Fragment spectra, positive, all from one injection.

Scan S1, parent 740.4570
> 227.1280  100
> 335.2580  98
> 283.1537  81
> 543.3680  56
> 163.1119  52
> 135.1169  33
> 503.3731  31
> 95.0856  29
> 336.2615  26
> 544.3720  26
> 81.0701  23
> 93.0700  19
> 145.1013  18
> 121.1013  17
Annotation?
Tentative composition C39H66NO12+. (p = 0.64). Elutes at 5.4 min.
Peaks: 543.3680: C33H51O6+ | 503.3731: C31H51O5+ | 335.2580: C21H35O3+ | 283.1537: C15H23O5+ | 227.1280: C12H19O4+ | 163.1119: C11H15O+ | 145.1013: C11H13+ | 135.1169: C10H15+ | 121.1013: C9H13+ | 95.0856: C7H11+ | 93.0700: C7H9+ | 81.0701: C6H9+

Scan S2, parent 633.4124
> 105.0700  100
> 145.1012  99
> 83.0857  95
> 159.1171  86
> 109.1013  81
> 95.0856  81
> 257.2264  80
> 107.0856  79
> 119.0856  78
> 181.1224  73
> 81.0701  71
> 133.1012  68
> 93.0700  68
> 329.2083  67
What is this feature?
By mass alone: 159.1171 C12H15+, 145.1012 C11H13+, 133.1012 C10H13+, 119.0856 C9H11+, 109.1013 C8H13+, 107.0856 C8H11+, 105.0700 C8H9+, 95.0856 C7H11+, 93.0700 C7H9+, 83.0857 C6H11+, 81.0701 C6H9+. Candidate ion formulas, none certain: C35H57N2O8+ (score 0.31, explains 96%). Elutes at 5.5 min.

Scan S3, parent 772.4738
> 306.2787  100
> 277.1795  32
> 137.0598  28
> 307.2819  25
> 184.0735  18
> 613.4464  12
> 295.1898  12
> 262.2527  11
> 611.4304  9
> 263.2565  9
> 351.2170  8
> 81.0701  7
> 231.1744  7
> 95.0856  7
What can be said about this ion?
By mass alone: 95.0856 C7H11+, 81.0701 C6H9+. Elutes at 5.5 min.

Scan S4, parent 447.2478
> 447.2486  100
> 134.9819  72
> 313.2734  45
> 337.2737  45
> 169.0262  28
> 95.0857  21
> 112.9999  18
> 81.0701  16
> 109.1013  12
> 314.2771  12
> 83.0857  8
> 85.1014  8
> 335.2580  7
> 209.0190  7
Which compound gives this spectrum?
[M+Na]+ of C20H41O7P; a weak lead is CCCCCCCCCCCCCCCC(=O)OCC(O)COP(=O)(O)OC or something close to it. Class: Glycerophospholipids. (p = 0.52). Elutes at 5.5 min.
Candidates for C20H41O7P [M+Na]+, with the chance of each: CCCCCCCCCCCCCCCC(=O)OCC(O)COP(=O)(O)OC 0.41 | CCCCCCCCCCCCCCCC(=O)OC(CO)COP(=O)(O)OC (in silico) 0.03 | not listed 0.56
Peaks: 447.2486: precursor | 313.2734: C19H37O3+ | 209.0190: C4H11NaO6P+ | 134.9819: CH5NaO4P+ | 109.1013: C8H13+ | 95.0857: C7H11+ | 85.1014: C6H13+ | 83.0857: C6H11+ | 81.0701: C6H9+

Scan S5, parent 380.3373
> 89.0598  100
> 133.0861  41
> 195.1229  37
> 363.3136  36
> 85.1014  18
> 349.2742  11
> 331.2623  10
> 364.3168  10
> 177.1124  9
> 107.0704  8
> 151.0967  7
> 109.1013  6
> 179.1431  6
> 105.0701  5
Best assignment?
Likely 3,6,9,12-Tetraoxatetracosan-1-ol, CCCCCCCCCCCCOCCOCCOCCOCCO or a close isomer (C20H42O5, [M+NH4]+). Class: Organooxygen compounds. (p = 0.79). Elutes at 5.5 min.
Candidates for C20H42O5 [M+NH4]+, with the chance of each: 3,6,9,12-Tetraoxatetracosan-1-ol, CCCCCCCCCCCCOCCOCCOCCOCCO 0.79 | 2-[2-[2-[2-(3-methylundecoxy)ethoxy]ethoxy]ethoxy]ethanol, CCCCCCCCC(C)CCOCCOCCOCCOCCO 0.06 | not listed 0.15
Peaks: 195.1229: C8H19O5+ | 179.1431: C12H19O+ | 151.0967: C6H15O4+ | 109.1013: C8H13+ | 107.0704: C4H11O3+ | 105.0701: C8H9+ | 85.1014: C6H13+

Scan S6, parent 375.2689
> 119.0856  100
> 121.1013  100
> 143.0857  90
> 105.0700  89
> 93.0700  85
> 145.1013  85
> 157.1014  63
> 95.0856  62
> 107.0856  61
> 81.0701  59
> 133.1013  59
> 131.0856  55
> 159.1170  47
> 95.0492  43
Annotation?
Tentative composition C27H35O+. (p = 0.74). Elutes at 5.5 min.
Candidates, with the chance of each: 3-hydroxy-10'-apo-alpha-carotenal, CC(C=CC=O)=CC=CC=C(C)C=CC=C(C)C=CC1C(C)=CC(O)CC1(C)C as [M+H-H2O]+ 0.13 | CC(C=CC=O)=CC=CC=C(C)C=CC=C(C)C=CC1C(C)=CC=CC1(C)C as [M+H]+ (in silico) 0.09 | not listed 0.78
Peaks: 159.1170: C12H15+ | 157.1014: C12H13+ | 145.1013: C11H13+ | 143.0857: C11H11+ | 133.1013: C10H13+ | 131.0856: C10H11+ | 121.1013: C9H13+ | 119.0856: C9H11+ | 107.0856: C8H11+ | 105.0700: C8H9+ | 95.0856: C7H11+ | 95.0492: C6H7O+ | 93.0700: C7H9+ | 81.0701: C6H9+

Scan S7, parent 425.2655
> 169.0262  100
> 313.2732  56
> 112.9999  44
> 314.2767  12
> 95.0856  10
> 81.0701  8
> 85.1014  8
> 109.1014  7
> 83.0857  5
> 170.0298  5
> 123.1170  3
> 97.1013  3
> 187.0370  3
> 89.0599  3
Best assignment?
[M+H]+ of C20H41O7P; a weak lead is CCCCCCCCCCCCCCCC(=O)OCC(O)COP(=O)(O)OC or something close to it. Class: Glycerophospholipids. (p = 0.62). Elutes at 5.5 min.
Candidates for C20H41O7P [M+H]+, with the chance of each: CCCCCCCCCCCCCCCC(=O)OCC(O)COP(=O)(O)OC 0.62 | CCCCCCCCCCCCCCCC(=O)OC(CO)COP(=O)(O)OC (in silico) 0.05 | not listed 0.33
Peaks: 313.2732: C19H37O3+ | 169.0262: C4H10O5P+ | 112.9999: CH6O4P+ | 109.1014: C8H13+ | 95.0856: C7H11+ | 85.1014: C6H13+ | 83.0857: C6H11+ | 81.0701: C6H9+

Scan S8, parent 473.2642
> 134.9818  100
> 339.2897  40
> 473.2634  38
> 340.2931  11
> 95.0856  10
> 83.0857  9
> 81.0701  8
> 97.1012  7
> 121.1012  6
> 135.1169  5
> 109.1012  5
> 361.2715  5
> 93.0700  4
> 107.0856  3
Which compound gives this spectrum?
[M+Na]+ of C22H43O7P; a weak lead is CCCCCCCCC=CCCCCCCCC(=O)OCC(O)COP(=O)(O)OC or something close to it. Class: Glycerophospholipids. (p = 0.52). Elutes at 5.5 min.
Candidates for C22H43O7P [M+Na]+, with the chance of each: CCCCCCCCC=CCCCCCCCC(=O)OCC(O)COP(=O)(O)OC 0.36 | CCCCCCCCC=CCCCCCCCC(=O)OC(CO)COP(=O)(O)OC 0.16 | not listed 0.48
Peaks: 473.2634: precursor | 361.2715: C21H38NaO3+ | 339.2897: C21H39O3+ | 135.1169: C10H15+ | 134.9818: CH5NaO4P+ | 121.1012: C9H13+ | 109.1012: C8H13+ | 97.1012: C7H13+ | 95.0856: C7H11+ | 93.0700: C7H9+ | 83.0857: C6H11+ | 81.0701: C6H9+

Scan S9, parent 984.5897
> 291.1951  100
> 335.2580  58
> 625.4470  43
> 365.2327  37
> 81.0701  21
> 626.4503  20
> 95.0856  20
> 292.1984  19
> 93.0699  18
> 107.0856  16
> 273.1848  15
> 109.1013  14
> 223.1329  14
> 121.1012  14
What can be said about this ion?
By mass alone: 121.1012 C9H13+, 109.1013 C8H13+, 107.0856 C8H11+, 95.0856 C7H11+, 93.0699 C7H9+, 81.0701 C6H9+. Elutes at 5.5 min.

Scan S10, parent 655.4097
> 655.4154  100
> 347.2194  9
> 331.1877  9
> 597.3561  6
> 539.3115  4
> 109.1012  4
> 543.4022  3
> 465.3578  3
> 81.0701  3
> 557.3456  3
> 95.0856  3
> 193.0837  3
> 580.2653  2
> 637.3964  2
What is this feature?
By mass alone: 109.1012 C8H13+, 95.0856 C7H11+, 81.0701 C6H9+. Candidate ion formulas, none certain: C34H60N2O8P+ (score 0.23, explains 91%). Elutes at 5.6 min.

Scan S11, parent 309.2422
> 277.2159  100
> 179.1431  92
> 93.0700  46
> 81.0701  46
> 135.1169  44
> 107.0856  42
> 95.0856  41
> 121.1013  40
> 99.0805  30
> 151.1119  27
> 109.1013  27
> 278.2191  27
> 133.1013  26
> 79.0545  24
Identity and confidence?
Probably FA 18:3;O methyl ester, C19H32O3, as [M+H]+. (p = 0.73). Elutes at 5.6 min.
Peaks: 277.2159: C18H29O2+ (loss of CH4O) | 179.1431: C12H19O+ | 151.1119: C10H15O+ | 135.1169: C10H15+ | 133.1013: C10H13+ | 121.1013: C9H13+ | 109.1013: C8H13+ | 107.0856: C8H11+ | 99.0805: C6H11O+ | 95.0856: C7H11+ | 93.0700: C7H9+ | 81.0701: C6H9+ | 79.0545: C6H7+

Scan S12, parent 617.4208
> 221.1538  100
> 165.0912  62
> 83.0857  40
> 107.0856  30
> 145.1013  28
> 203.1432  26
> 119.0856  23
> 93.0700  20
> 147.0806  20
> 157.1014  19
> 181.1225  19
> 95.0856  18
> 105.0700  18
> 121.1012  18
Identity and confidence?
Tentative composition C40H57O5+. Class: Prenol lipids. (p = 0.88). Elutes at 5.6 min.
Peaks: 221.1538: C14H21O2+ | 203.1432: C14H19O+ | 181.1225: C11H17O2+ | 165.0912: C10H13O2+ | 157.1014: C12H13+ | 147.0806: C10H11O+ | 145.1013: C11H13+ | 121.1012: C9H13+ | 119.0856: C9H11+ | 107.0856: C8H11+ | 105.0700: C8H9+ | 95.0856: C7H11+ | 93.0700: C7H9+ | 83.0857: C6H11+

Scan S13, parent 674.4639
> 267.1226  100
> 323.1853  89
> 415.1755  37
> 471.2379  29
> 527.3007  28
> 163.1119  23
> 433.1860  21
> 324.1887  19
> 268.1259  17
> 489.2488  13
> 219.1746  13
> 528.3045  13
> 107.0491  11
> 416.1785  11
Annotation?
[M+NH4]+ of C39H60O8, probably CC(C)(C)c1cc(CCC(=O)OCC(CO)(CO)COC(=O)CCc2cc(C(C)(C)C)c(O)c(C(C)(C)C)c2)cc(C(C)(C)C)c1O. Class: Benzene and substituted derivatives. (p = 0.76). Elutes at 5.6 min.
Candidates for C39H60O8 [M+NH4]+, with the chance of each: CC(C)(C)c1cc(CCC(=O)OCC(CO)(CO)COC(=O)CCc2cc(C(C)(C)C)c(O)c(C(C)(C)C)c2)cc(C(C)(C)C)c1O 0.76 | not listed 0.24
Peaks: 489.2488: C27H37O8+ | 433.1860: C23H29O8+ | 323.1853: C18H27O5+ | 267.1226: C14H19O5+ | 219.1746: C15H23O+ from *Cc1cc(C(C)(C)C)c(O)c(C(C)(C)C)c1 | 163.1119: C11H15O+ | 107.0491: C7H7O+ hydroxybenzyl

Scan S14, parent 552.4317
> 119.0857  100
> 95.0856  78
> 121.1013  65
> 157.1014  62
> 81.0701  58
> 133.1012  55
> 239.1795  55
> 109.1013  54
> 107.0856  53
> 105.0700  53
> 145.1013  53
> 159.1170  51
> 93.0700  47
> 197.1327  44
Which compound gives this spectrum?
By mass alone: 159.1170 C12H15+, 157.1014 C12H13+, 145.1013 C11H13+, 133.1012 C10H13+, 121.1013 C9H13+, 119.0857 C9H11+, 109.1013 C8H13+, 107.0856 C8H11+, 105.0700 C8H9+, 95.0856 C7H11+, 93.0700 C7H9+, 81.0701 C6H9+. Elutes at 5.6 min.

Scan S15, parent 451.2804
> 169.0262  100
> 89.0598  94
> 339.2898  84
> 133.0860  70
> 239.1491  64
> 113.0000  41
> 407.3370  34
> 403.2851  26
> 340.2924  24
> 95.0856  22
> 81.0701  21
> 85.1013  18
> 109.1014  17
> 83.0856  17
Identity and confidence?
C22H44O7P+; most likely C22H43O7P as [M+H]+. No structure assigned. (p = 0.85). Elutes at 5.6 min.
Candidates for C22H43O7P [M+H]+, with the chance of each: CCCCCCCCC=CCCCCCCCC(=O)OCC(O)COP(=O)(O)OC 0.21 | CCCCCCCCC=CCCCCCCCC(=O)OC(CO)COP(=O)(O)OC 0.03 | not listed 0.76
Peaks: 339.2898: C21H39O3+ | 169.0262: C4H10O5P+ | 133.0860: C6H13O3+ | 113.0000: CH6O4P+ | 109.1014: C8H13+ | 95.0856: C7H11+ | 89.0598: C4H9O2+ | 85.1013: C6H13+ | 83.0856: C6H11+ | 81.0701: C6H9+

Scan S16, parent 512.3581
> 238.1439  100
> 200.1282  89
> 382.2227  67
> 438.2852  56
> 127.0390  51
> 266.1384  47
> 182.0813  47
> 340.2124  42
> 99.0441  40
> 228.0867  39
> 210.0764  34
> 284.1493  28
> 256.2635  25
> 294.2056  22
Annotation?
Tentative composition C28H50NO7+. (p = 0.64). Elutes at 5.6 min.
Peaks: 438.2852: C24H40NO6+ (loss of C4H10O) | 382.2227: C20H32NO6+ | 340.2124: C18H30NO5+ | 294.2056: C17H28NO3+ | 284.1493: C14H22NO5+ | 266.1384: C14H20NO4+ | 256.2635: C16H34NO+ | 238.1439: C13H20NO3+ | 228.0867: C10H14NO5+ | 210.0764: C10H12NO4+ | 200.1282: C10H18NO3+ | 182.0813: C9H12NO3+ | 127.0390: C6H7O3+ | 99.0441: C5H7O2+

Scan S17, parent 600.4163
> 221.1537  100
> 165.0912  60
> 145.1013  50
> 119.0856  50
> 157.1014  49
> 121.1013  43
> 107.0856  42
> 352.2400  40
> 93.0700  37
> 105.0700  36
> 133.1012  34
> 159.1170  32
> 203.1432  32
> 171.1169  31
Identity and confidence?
By mass alone: 171.1169 C13H15+, 159.1170 C12H15+, 157.1014 C12H13+, 145.1013 C11H13+, 133.1012 C10H13+, 121.1013 C9H13+, 119.0856 C9H11+, 107.0856 C8H11+, 105.0700 C8H9+, 93.0700 C7H9+. Elutes at 5.7 min.

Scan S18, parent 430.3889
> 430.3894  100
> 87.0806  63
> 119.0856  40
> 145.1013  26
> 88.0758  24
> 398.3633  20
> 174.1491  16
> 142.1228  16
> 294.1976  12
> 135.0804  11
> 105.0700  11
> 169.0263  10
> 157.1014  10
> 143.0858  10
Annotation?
Neutral losses: CH4O to 398.3633. Candidate ion formulas, none certain: C25H52NO4+ (score 0.67, explains 91%). Assuming C25H52NO4+: assigned ions: 398.3633 C24H48NO3+, 174.1491 C9H20NO2+, 157.1014 C12H13+, 145.1013 C11H13+, 143.0858 C11H11+, 135.0804 C9H11O+, 119.0856 C9H11+, 105.0700 C8H9+, 87.0806 C5H11O+. Elutes at 5.7 min.

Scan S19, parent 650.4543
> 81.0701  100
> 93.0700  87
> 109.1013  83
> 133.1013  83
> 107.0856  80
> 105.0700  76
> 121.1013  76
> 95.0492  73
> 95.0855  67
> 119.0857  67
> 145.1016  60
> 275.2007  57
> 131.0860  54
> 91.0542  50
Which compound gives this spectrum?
Candidate ion formulas, none certain: C37H65NO6P+ (score 0.54, explains 100%). Assuming C37H65NO6P+: fragments: 275.2007 C18H27O2+, 145.1016 C11H13+, 133.1013 C10H13+, 131.0860 C10H11+, 121.1013 C9H13+, 119.0857 C9H11+, 109.1013 C8H13+, 107.0856 C8H11+, 105.0700 C8H9+, 95.0855 C7H11+, 95.0492 C6H7O+, 93.0700 C7H9+, 91.0542 C7H7+, 81.0701 C6H9+. Elutes at 5.7 min.

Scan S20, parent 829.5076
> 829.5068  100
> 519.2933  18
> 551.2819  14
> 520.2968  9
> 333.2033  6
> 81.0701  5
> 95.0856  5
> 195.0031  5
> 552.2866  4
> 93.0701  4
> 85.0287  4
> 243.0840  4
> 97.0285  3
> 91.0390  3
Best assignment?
Tentative composition C45H74NaO12+. (p = 0.59). Elutes at 5.7 min.
Peaks: 829.5068: precursor | 551.2819: C27H44NaO10+ | 333.2033: C18H30NaO4+ | 243.0840: C9H16NaO6+ | 97.0285: C5H5O2+ | 95.0856: C7H11+ | 93.0701: C7H9+ | 91.0390: C3H7O3+ | 85.0287: C4H5O2+ | 81.0701: C6H9+

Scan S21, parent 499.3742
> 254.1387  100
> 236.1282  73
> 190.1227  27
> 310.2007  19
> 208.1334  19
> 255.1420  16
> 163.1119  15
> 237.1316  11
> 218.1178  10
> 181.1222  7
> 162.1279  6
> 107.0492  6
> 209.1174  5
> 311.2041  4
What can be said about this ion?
Tentative composition C27H51N2O6+. (p = 0.61). Elutes at 5.7 min.
Peaks: 310.2007: C17H28NO4+ | 254.1387: C13H20NO4+ | 236.1282: C13H18NO3+ | 218.1178: C13H16NO2+ | 209.1174: C12H17O3+ | 208.1334: C12H18NO2+ | 190.1227: C12H16NO+ | 181.1222: C11H17O2+ | 163.1119: C11H15O+ | 162.1279: C11H16N+ | 107.0492: C7H7O+

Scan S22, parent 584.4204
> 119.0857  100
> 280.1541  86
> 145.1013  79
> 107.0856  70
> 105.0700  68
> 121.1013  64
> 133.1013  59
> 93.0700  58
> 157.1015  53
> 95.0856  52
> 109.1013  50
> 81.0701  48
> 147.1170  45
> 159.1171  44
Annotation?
By mass alone: 159.1171 C12H15+, 157.1015 C12H13+, 147.1170 C11H15+, 145.1013 C11H13+, 133.1013 C10H13+, 121.1013 C9H13+, 119.0857 C9H11+, 109.1013 C8H13+, 107.0856 C8H11+, 105.0700 C8H9+, 95.0856 C7H11+, 93.0700 C7H9+, 81.0701 C6H9+. Elutes at 5.7 min.

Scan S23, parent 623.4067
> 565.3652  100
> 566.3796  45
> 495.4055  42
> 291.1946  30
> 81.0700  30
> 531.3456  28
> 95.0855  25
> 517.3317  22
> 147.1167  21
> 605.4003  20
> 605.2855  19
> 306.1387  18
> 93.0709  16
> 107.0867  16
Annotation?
Tentative composition C40H56NaO4+. Another ion of the same compound would help confirm this. (p = 0.72). Elutes at 5.7 min.
Peaks: 565.3652: C37H50NaO3+ (loss of C3H6O) | 147.1167: C11H15+ | 95.0855: C7H11+ | 93.0709: C7H9+ | 81.0700: C6H9+

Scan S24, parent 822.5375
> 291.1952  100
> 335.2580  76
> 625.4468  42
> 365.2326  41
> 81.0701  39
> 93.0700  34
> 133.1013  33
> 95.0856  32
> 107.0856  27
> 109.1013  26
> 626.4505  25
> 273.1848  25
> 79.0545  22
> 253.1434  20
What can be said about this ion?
Tentative composition C45H76NO12+. (p = 0.78). Elutes at 5.7 min.
Peaks: 626.4505: C31H64NO11+ | 625.4468: C39H61O6+ | 365.2326: C21H33O5+ | 335.2580: C21H35O3+ | 291.1952: C18H27O3+ | 273.1848: C18H25O2+ | 253.1434: C14H21O4+ | 133.1013: C10H13+ | 109.1013: C8H13+ | 107.0856: C8H11+ | 95.0856: C7H11+ | 93.0700: C7H9+ | 81.0701: C6H9+ | 79.0545: C6H7+

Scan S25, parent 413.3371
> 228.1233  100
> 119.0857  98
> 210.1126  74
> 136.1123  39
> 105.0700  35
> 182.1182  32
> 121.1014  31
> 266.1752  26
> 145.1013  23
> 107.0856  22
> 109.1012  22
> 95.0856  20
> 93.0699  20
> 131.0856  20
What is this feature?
Tentative composition C23H45N2O4+. Another ion of the same compound would help confirm this. (p = 0.50). Elutes at 5.7 min.
Peaks: 228.1233: C11H18NO4+ | 210.1126: C11H16NO3+ | 182.1182: C10H16NO2+ | 145.1013: C11H13+ | 136.1123: C9H14N+ | 131.0856: C10H11+ | 121.1014: C9H13+ | 119.0857: C9H11+ | 109.1012: C8H13+ | 107.0856: C8H11+ | 105.0700: C8H9+ | 95.0856: C7H11+ | 93.0699: C7H9+

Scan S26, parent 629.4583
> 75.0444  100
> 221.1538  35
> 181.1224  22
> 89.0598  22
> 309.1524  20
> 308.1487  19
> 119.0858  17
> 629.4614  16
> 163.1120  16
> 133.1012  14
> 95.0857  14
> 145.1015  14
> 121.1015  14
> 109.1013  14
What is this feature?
By mass alone: 163.1120 C11H15O+, 145.1015 C11H13+, 133.1012 C10H13+, 121.1015 C9H13+, 119.0858 C9H11+, 109.1013 C8H13+, 95.0857 C7H11+, 89.0598 C4H9O2+, 75.0444 C3H7O2+. Elutes at 5.7 min.

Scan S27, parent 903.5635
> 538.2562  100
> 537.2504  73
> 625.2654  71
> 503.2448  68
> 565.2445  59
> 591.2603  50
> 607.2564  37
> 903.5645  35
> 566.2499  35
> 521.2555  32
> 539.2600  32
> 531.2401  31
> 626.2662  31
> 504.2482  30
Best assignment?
C55H75N4O7+; most likely C55H74N4O7 as [M+H]+. No structure assigned. Class: Tetrapyrroles and derivatives. A better scan would help confirm this. (p = 0.72). Elutes at 5.7 min.
Candidates for C55H74N4O7 [M+H]+, with the chance of each: C=Cc1c(C)c2cc3nc(c4c5nc(cc6[nH]c(cc1[nH]2)c(C)c6CC)C(C)=C5C(=O)OC4(O)C(=O)OC)C(CCC(=O)OCC=C(C)CCCC(C)CCCC(C)CCCC(C)C)C3C 0.09 | CCC1=C(C)C2=NC1=CC1=C(C)C3=C(O)C(O)(C(=O)OC)C(=C4NC(=CC5=NC(=C2)C(C(C)=O)=C5C)C(C)C4CCC(=O)OCC=C(C)CCCC(C)CCCC(C)CCCC(C)C)C3=N1 0.05 | not listed 0.86
Peaks: 903.5645: precursor | 625.2654: C35H37N4O7+ | 607.2564: C35H35N4O6+ | 591.2603: C35H35N4O5+ | 565.2445: C33H33N4O5+ | 538.2562: C29H36N3O7+ | 537.2504: C32H33N4O4+

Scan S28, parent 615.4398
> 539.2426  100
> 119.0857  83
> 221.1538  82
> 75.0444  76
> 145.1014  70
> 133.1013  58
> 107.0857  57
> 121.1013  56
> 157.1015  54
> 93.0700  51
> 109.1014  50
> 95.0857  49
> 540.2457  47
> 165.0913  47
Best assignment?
Tentative composition C41H59O4+. (p = 0.64). Elutes at 5.7 min.
Peaks: 221.1538: C14H21O2+ | 165.0913: C10H13O2+ | 157.1015: C12H13+ | 145.1014: C11H13+ | 133.1013: C10H13+ | 121.1013: C9H13+ | 119.0857: C9H11+ | 109.1014: C8H13+ | 107.0857: C8H11+ | 95.0857: C7H11+ | 93.0700: C7H9+ | 75.0444: C3H7O2+

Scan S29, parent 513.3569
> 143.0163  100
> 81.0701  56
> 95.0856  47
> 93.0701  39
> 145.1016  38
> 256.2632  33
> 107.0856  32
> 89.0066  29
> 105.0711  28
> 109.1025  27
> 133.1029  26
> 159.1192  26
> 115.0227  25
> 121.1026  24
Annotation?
Ion formula C32H49O5+; adduct and structure open. A better scan would help confirm this. Elutes at 5.7 min.

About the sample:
Sample origin: Zea mays
Instrument: Q-Exactive
Preparation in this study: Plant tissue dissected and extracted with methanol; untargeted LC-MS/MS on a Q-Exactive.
Extract: methanol
Treatment: untreated control
Material: corn plant tissue
Study: Corn-Bacillus Interaction V
Keywords: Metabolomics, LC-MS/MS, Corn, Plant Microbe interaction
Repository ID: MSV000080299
